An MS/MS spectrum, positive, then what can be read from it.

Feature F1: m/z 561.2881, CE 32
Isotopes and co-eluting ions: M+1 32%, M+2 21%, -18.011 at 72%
60.045/24[C2H6NO+] 72.081/19[C4H10N+] 84.044/13[C4H6NO+] 101.071/13[C4H9N2O+] 105.066/37[C3H9N2O2+] 181.061/15[C8H9N2O3+] 187.108/100[C8H15N2O3+] 215.103/55[C9H15N2O4+] 216.098/80[C8H14N3O4+] 242.150/30[C11H20N3O3+] 243.134/24[C11H19N2O4+] 260.160/18[C11H22N3O4+] 330.166/24[C14H24N3O6+] 347.193/31[C14H27N4O6+]
Annotation: Best ion formula, uncertain: C23H41N6O10+. tR 6.3 min.
Possible structures for C23H40N6O10 [M+H]+ (probability): CCC(C)C(NC(=O)C(CCC(N)=O)NC(=O)C(CO)NC(=O)C(NC(=O)C(N)CC(=O)O)C(C)C)C(=O)O (in silico), p=0.11; something else, p=0.89

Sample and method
Organism or sample type: Homo sapiens
MS platform: Thermo Q Exactive HF-X Orbitrap
Run details: material: seminal plasma; birth outcome: Not-live birth; clinical group: normal semen quality; seminal quality: NSQ; chromatography: Reversed phase; Acquity UPLC HSS T3 C18 (100 x 2.1mm, 1.8um)
Study: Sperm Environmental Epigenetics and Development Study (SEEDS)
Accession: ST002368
